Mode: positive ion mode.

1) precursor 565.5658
# dominant, over 50%
282.277 [C18H36NO+] 310.307 [C20H40NO+]
# major, 15 to 50%
283.283 309.325 [C20H41N2+] 311.309 327.335 [C20H43N2O+] 563.567
# minor, 4 to 15%
137.078 141.162 [C10H21+] 158.079 169.925 236.112 270.289 281.215 281.294 [C18H37N2+] 282.072 299.306 [C18H39N2O+] 312.321 333.313 350.139 425.393 480.499 511.508 521.589 528.374 548.563 562.379 562.506
ID: Tentatively N-[2-(hexadecanoylamino)ethyl]octadecanamide, CCCCCCCCCCCCCCCCCC(=O)NCCNC(=O)CCCCCCCCCCCCCCC or a related isomer (C36H72N2O2, [M+H]+). Eluted at 651 s.
Chance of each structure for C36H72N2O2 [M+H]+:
N-[2-(hexadecanoylamino)ethyl]octadecanamide, CCCCCCCCCCCCCCCCCC(=O)NCCNC(=O)CCCCCCCCCCCCCCC, p=0.68
other, p=0.32

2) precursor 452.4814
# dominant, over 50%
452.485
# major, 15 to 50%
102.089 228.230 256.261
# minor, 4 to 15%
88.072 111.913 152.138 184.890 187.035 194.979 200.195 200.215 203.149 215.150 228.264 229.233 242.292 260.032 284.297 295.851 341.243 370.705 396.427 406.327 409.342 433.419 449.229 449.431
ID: Tentative composition C30H62NO+. Eluted at 663 s.

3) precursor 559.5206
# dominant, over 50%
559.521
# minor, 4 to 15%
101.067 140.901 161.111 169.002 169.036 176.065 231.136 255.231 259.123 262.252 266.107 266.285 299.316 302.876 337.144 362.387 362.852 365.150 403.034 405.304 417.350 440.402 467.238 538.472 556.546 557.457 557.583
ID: Tentative composition C34H68N2NaO2+. This ion alone may not settle the call. Eluted at 670 s.

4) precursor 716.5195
# dominant, over 50%
195.004 [C5H8O6P+] 575.506 [C37H67O4+ (loss of C2H8NO4P)]
# major, 15 to 50%
164.006 184.075 261.165 [C20H21+] 306.276 [C20H36NO+] 313.272 [C19H37O3+] 325.116 [C16H22O5P+] 524.472 551.503 [C35H67O4+ (loss of C4H8NO4P)] 572.466 [C36H62NO4+ (loss of C3H13O4P)] 576.506 [C33H71NO4P+ (loss of C6H4O4)] 577.505 713.486 714.506 714.650
# minor, 4 to 15%
55.994 85.094 135.112 177.135 188.148 242.787 339.288 [C21H39O3+] 434.360 [C27H48NO3+] 475.225 479.298 550.489 578.517
ID: Tentative composition C39H75NO8P+. Likely class: Glycerophospholipids. Eluted at 673 s.

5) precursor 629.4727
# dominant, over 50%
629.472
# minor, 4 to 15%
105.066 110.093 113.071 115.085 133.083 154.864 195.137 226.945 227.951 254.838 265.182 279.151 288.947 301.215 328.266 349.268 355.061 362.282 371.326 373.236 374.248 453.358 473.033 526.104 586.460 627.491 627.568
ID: Tentative composition C37H66NaO6+. This ion alone may not settle the call. Eluted at 676 s.

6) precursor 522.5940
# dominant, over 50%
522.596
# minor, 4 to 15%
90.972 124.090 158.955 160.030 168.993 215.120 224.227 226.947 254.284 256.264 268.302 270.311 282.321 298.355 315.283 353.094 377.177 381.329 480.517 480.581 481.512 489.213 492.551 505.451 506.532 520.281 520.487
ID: Tentative composition C36H76N+. A better scan would help confirm this. Eluted at 676 s.

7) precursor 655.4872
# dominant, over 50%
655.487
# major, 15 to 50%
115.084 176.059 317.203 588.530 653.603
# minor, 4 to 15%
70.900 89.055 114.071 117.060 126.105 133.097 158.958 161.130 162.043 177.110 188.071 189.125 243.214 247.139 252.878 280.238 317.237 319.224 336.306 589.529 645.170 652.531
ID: Tentative composition C39H68NaO6+. The call may need more than this one scan. Some main peaks are unassigned, so the spectrum may be mixed. Eluted at 680 s.

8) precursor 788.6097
# dominant, over 50%
184.071
# minor, 4 to 15%
78.017 104.008 118.976 124.148 125.002 167.974 179.094 185.080 [C9H13O4+] 186.075 196.040 198.969 215.146 226.950 243.937 255.086 286.866 305.175 [C18H25O4+] 348.132 393.266 479.401 641.481 651.396 662.395 670.596 722.466 784.710 788.609 [C44H87NO8P+ (precursor)]
ID: A weak lead: PC 36:1, C44H86NO8P, [M+H]+. Eluted at 695 s.

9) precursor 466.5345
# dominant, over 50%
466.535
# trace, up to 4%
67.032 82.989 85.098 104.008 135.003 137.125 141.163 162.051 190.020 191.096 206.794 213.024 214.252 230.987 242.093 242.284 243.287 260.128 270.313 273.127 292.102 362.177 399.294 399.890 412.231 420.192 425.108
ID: Tentative composition C32H68N+. Eluted at 697 s.

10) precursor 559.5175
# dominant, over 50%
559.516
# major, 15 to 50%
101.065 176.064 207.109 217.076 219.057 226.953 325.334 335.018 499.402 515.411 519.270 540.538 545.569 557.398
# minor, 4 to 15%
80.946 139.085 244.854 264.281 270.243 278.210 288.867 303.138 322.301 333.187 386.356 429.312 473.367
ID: Tentative composition C34H68N2NaO2+. This ion alone may not settle the call. Some main peaks are unassigned, so the spectrum may be mixed. Eluted at 698 s.

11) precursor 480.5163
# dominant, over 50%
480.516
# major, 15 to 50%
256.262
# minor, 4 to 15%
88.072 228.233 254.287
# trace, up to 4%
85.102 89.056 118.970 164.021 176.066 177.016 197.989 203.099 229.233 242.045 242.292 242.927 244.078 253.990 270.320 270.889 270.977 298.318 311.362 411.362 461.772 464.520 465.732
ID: Tentative composition C32H66NO+. A better scan would help confirm this. Eluted at 699 s.

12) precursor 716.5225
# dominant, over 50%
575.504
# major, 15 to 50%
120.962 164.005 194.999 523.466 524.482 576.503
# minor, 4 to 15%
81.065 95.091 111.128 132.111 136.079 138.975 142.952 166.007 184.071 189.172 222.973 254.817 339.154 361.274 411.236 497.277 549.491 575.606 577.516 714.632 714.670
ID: Tentative composition C39H75NO8P+. Eluted at 705 s.

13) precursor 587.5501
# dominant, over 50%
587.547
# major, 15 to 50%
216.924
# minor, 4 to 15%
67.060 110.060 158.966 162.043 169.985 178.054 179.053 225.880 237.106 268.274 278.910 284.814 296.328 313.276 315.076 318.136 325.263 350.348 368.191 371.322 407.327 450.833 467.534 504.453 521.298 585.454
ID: Tentative composition C36H72N2NaO2+. This ion alone may not settle the call. Eluted at 706 s.

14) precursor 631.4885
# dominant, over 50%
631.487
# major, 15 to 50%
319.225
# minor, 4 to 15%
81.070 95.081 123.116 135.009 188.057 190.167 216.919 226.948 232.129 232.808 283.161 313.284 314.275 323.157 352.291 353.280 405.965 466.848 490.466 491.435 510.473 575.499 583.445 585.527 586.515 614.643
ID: Tentative composition C37H68NaO6+. This ion alone may not settle the call. Eluted at 710 s.

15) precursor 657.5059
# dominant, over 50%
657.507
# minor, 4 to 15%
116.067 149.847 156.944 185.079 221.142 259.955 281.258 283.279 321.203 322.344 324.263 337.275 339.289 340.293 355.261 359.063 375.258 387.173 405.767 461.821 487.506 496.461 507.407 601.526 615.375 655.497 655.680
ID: Tentative composition C39H70NaO6+. This ion alone may not settle the call. Eluted at 713 s.

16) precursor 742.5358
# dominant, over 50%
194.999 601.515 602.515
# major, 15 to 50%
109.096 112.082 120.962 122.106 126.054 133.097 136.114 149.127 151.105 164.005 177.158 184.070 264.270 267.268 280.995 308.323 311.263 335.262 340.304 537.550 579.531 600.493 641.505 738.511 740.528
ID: Ion formula C41H77NO8P+; adduct and structure open. Eluted at 717 s.

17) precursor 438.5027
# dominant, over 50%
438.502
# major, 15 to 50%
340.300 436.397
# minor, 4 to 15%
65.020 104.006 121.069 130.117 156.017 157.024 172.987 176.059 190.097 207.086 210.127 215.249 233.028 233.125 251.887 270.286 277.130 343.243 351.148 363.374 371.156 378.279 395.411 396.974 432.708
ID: Tentative composition C30H64N+. A better scan would help confirm this. Eluted at 734 s.

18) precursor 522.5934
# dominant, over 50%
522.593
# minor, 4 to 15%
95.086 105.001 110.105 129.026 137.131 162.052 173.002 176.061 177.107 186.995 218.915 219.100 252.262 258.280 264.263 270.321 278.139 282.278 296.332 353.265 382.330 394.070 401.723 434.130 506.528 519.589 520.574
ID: Tentative composition C36H76N+. A better scan would help confirm this. Eluted at 739 s.

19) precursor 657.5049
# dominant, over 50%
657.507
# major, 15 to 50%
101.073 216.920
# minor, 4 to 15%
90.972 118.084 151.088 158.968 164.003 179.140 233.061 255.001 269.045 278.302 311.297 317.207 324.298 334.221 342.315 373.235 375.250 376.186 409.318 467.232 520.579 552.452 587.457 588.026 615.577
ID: Tentative composition C39H70NaO6+. The call may need more than this one scan. Eluted at 745 s.

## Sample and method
Organism listed for the study: Homo sapiens
Mass spectrometer: maXis
Preparation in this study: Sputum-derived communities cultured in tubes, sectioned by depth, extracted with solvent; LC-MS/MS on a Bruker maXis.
Treatment: untreated
Material: sputum culture section
Project: 3D WinCF Tubes
MassIVE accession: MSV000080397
